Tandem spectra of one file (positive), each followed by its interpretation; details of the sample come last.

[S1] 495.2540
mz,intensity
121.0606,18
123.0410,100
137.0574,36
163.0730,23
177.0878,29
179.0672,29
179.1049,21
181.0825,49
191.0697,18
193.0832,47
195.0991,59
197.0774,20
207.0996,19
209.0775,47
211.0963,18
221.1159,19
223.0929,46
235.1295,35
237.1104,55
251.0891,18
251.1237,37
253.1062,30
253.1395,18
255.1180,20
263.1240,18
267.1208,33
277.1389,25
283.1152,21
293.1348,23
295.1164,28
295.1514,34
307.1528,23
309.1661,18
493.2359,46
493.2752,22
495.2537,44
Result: Ranked ion formulas (unconfirmed): C24H40NaO9+ 0.10. Retention time: 754 s.

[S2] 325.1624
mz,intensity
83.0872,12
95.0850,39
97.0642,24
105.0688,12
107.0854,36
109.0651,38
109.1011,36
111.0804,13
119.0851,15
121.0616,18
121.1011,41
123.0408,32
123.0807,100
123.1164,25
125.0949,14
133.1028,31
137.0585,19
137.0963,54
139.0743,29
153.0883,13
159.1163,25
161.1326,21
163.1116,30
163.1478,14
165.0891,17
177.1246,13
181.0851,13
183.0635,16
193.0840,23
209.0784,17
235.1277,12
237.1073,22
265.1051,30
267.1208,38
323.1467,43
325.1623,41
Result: Ranked ion formulas (unconfirmed): C17H25O6+ 0.17. Precursor loses C6H10O5 to 163.1116. Small ions: 83.0872 C6H11+. Retention time: 603 s.

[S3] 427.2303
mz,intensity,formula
95.0857,10,C7H11+
97.0632,12,
99.0429,11,
107.0854,6,C8H11+
109.0661,7,C7H9O+
109.1009,18,C8H13+
111.0799,15,C7H11O+
113.0594,12,C6H9O2+
115.0737,13,C6H11O2+
121.1006,8,
123.0406,13,
123.0801,71,
123.1159,7,
124.0864,100,
125.0906,12,
137.0584,16,
137.0960,19,
139.0740,12,
139.1100,11,C7H16NaO+
141.0921,8,C8H13O2+
149.0942,6,C8H14NaO+
151.0757,9,C9H11O2+
151.1119,10,C10H15O+
165.0882,9,C8H14NaO2+
177.0878,15,
179.0687,11,
179.1051,16,
181.0820,18,
195.0977,16,
223.0928,10,
235.1319,6,
237.1124,24,
255.1239,8,
295.1483,7,
296.1594,6,
425.2131,13,
Result: Best ion formula, uncertain: C20H36NaO8+. The call may need more than this one scan. Retention time: 679 s.

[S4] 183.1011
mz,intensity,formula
85.0292,7,C4H5O2+ loss of C6H10O
93.0679,6,
95.0476,7,C6H7O+ loss of C4H8O2
95.0830,7,
105.0692,9,C8H9+ loss of C2H6O3
107.0471,5,
108.0566,10,
109.0647,11,C7H9O+ loss of C3H6O2
109.1012,5,C8H13+ loss of C2H2O3
116.9728,8,
121.1017,5,
123.0797,100,
124.0840,18,
125.0947,5,C8H13O+ loss of C2H2O2
132.9587,6,
142.1589,6,
155.0874,6,
Result: Ion C10H15O3+, likely [M+H]+ of C10H14O3; structure open. Retention time: 602 s.

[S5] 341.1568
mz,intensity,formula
85.0277,15,C4H5O2+
95.0861,15,C7H11+
97.0648,22,C6H9O+
99.0424,11,C5H7O2+
107.0848,14,C8H11+
109.0630,16,
109.1017,17,C8H13+
111.0431,11,C6H7O2+
111.0799,23,C7H11O+
119.0858,15,C9H11+
121.1021,22,
123.0408,30,
123.0812,38,
123.1191,12,
135.0820,14,C9H11O+
137.0552,12,
137.0946,37,
139.1111,13,C9H15O+
145.0997,20,C11H13+ loss of C6H12O7
151.0740,19,C9H11O2+ loss of C8H14O5
155.0658,11,
161.0948,11,C11H13O+ loss of C6H12O6
163.0761,15,C10H11O2+ loss of C7H14O5
173.1334,13,C13H17+ loss of C4H8O7
177.1235,12,
179.1065,22,C11H15O2+ loss of C6H10O5
181.0830,21,
183.0626,29,
193.0833,14,
209.0793,100,
210.0823,12,
211.0957,13,C11H15O4+ loss of C6H10O3
255.1194,11,
339.1419,14,
339.1828,11,
341.1577,27,precursor
Result: Best ion formula, uncertain: C17H25O7+. This scan alone may not settle the call. Retention time: 535 s.

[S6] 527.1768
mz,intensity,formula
140.0474,3,
153.0543,10,C8H9O3+
155.0692,4,C8H11O3+
169.0495,9,C8H9O4+
181.0494,100,C9H9O4+
182.0536,11,
184.0735,5,
185.0807,22,C9H13O4+
199.0596,5,C9H11O5+
325.0916,7,C15H17O8+
Result: Tentatively COc1cc(C(=O)OCC2OC(Oc3cc(OC)c(OC)c(OC)c3)C(O)C(O)C2O)cc(OC)c1O or a related isomer (C24H30O13, [M+H]+). Class: Tannins. Retention time: 252 s.
Structure candidates for C24H30O13 [M+H]+, most likely first: COc1cc(C(=O)OCC2OC(Oc3cc(OC)c(OC)c(OC)c3)C(O)C(O)C2O)cc(OC)c1O (12%); COc1cc(OC)c(OC2OC(COC(=O)c3cc(OC)c(O)c(OC)c3)C(O)C(O)C2O)c(OC)c1 (in silico) (4%); other (84%)

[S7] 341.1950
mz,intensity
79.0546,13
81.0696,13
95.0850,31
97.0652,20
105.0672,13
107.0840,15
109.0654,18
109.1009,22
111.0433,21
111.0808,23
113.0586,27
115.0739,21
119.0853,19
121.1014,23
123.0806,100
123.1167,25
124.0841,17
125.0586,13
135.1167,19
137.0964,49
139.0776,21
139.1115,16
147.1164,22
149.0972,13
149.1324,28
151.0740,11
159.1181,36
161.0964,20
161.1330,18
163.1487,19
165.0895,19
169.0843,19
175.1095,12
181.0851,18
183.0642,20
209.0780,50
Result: Precursor loses C6H12O6 to 161.1330. Small ions: 163.1487 C12H19+, 161.1330 C12H17+, 79.0546 C6H7+. Retention time: 666 s.

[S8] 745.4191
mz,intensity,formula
133.0872,3,C6H13O3+
137.0611,3,
197.0813,4,
209.0798,11,
210.0866,4,
223.0928,9,
227.0573,4,C10H11O6+
245.0707,3,
263.0847,3,
267.1175,3,
283.1167,5,
325.1299,3,C16H21O7+
341.1603,7,
351.0956,4,
353.1956,3,
371.1651,3,
385.1878,5,C19H29O8+
395.1390,4,
409.1832,4,
413.1456,3,
413.1755,4,
413.2117,3,
415.1584,6,
415.1951,10,
427.1971,6,
429.2035,5,
431.1900,4,
441.2021,5,
443.1902,6,
445.1962,3,C17H33O13+
487.2172,4,
497.1884,3,
507.2195,3,
555.1085,3,
556.2147,3,
745.4200,100,precursor
Result: Tentatively HO-PEG16-OH, OCCOCCOCCOCCOCCOCCOCCOCCOCCOCCOCCOCCOCCOCCOCCOCCO (C32H66O17, [M+Na]+). This ion alone may not settle the call. Retention time: 245 s.

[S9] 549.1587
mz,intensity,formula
97.0634,9,
109.0617,5,C5H10NaO+
123.0442,8,
137.0573,6,
139.0733,4,C6H12NaO2+
139.1145,4,
147.0101,4,
147.1169,4,C11H15+
179.0645,4,
180.1042,7,
183.0629,6,
195.0981,6,
197.0805,5,
209.0860,6,
239.0926,4,C12H15O5+
255.1256,5,
263.0869,5,
265.1352,5,
267.1227,6,
269.1413,5,
279.1268,8,
281.1365,5,
283.1079,5,
293.1450,4,
295.1521,5,
305.1183,4,C11H22NaO8+
307.1488,7,
309.1343,4,C16H21O6+
323.1497,5,
330.1828,4,
337.0424,4,C11H13O12+
337.1638,5,
399.1965,4,
547.2424,4,
547.2828,5,
549.1582,100,precursor
Result: Tentatively COc1cc(C(=O)OCC2OC(Oc3cc(OC)c(OC)c(OC)c3)C(O)C(O)C2O)cc(OC)c1O or a related isomer (C24H30O13, [M+Na]+). Class: Tannins. This ion alone may not settle the call. Retention time: 252 s.

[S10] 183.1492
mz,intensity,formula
72.0807,100,C4H10N+ loss of C6H9NO
73.0829,7,
79.0535,4,C6H7+ loss of C4H12N2O
81.0684,7,C6H9+ loss of C4H10N2O
91.0543,6,C7H7+ loss of C3H12N2O
97.9688,9,
98.9858,5,
105.0692,6,C8H9+ loss of C2H10N2O
108.0188,8,
109.1012,11,C8H13+ loss of C2H6N2O
114.9560,6,
116.9722,5,
121.1009,10,
123.0801,35,
124.0826,4,
125.0563,5,
136.0754,6,
137.0960,7,
Result: The ion is C10H19N2O+. This scan alone may not settle the call. Retention time: 254 s.

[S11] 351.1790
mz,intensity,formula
97.0648,26,C6H9O+
122.0722,29,
123.0425,100,
123.0815,76,
137.0946,73,
139.0087,27,
139.0742,41,C8H11O2+
157.0175,27,
163.1140,34,
169.0242,31,
175.0260,29,
177.1278,39,C12H17O+ loss of C7H10O5
179.1013,27,
181.0471,28,
181.0865,45,
193.0820,36,
193.1213,32,C12H17O2+ loss of C7H10O4
209.0773,54,
223.0950,29,
235.0968,66,C13H15O4+ loss of C6H12O2
237.1066,40,
247.0904,29,
291.1559,46,
293.1357,37,C16H21O5+ loss of C3H6O
294.1431,33,
349.1647,42,
349.2047,74,
351.1764,78,precursor
Result: Best ion formula, uncertain: C19H27O6+. Retention time: 277 s.

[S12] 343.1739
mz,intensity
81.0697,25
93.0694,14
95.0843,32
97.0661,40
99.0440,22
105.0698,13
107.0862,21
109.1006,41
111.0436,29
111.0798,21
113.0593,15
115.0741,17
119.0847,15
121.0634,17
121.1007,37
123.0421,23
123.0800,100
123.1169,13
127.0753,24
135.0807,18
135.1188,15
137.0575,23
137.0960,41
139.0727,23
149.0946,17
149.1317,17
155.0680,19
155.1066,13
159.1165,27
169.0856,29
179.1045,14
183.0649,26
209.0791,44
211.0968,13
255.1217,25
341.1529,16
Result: Ranked ion formulas (unconfirmed): C15H28NaO7+ 0.12. Small ions: 107.0862 C8H11+, 97.0661 C6H9O+. Retention time: 616 s.

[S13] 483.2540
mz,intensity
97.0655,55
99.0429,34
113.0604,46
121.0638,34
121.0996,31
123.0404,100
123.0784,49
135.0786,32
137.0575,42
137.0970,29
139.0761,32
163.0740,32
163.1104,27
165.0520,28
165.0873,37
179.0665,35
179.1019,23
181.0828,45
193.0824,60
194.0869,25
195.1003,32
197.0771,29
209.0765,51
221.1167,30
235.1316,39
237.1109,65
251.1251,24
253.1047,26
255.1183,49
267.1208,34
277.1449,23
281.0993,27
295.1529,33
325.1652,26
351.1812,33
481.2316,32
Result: Ranked ion formulas (unconfirmed): C23H40NaO9+ 0.10. Retention time: 434 s.

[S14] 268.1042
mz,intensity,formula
84.0804,6,C5H10N+ loss of C5H4N4O4
94.0411,6,
105.0703,13,
107.0873,5,
110.0359,5,C4H4N3O+ loss of C6H10N2O3
119.0353,7,
121.1035,6,
123.0808,21,
124.0385,8,C6H6NO2+ loss of C4H8N4O2
124.0848,7,
128.0704,8,C6H10NO2+ loss of C4H4N4O2
133.1000,7,
135.0781,8,C4H11N2O3+ loss of C6H3N3O
136.0610,100,
137.0458,54,
145.0991,9,
150.0487,6,
155.0235,6,
169.0811,6,
189.1357,7,
250.1069,6,
Result: Likely Adenosine, Nc1ncnc2c1ncn2C1OC(CO)C(O)C1O (C10H13N5O4, [M+H]+). Class: Purine nucleosides. Retention time: 29 s.
Structure candidates for C10H13N5O4 [M+H]+, most likely first: Adenosine, Nc1ncnc2c1ncn2C1OC(CO)C(O)C1O (81%); other (19%)

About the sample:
Species: Homo sapiens
Mass spectrometer: maXis
This injection: extract: 90% ethanol, resuspended in 50% methanol; method: C18 RP-UHPLC, positive ESI, Bruker maXis Impact HD; material: feces (swab extract)
Dataset: feeding study
Repository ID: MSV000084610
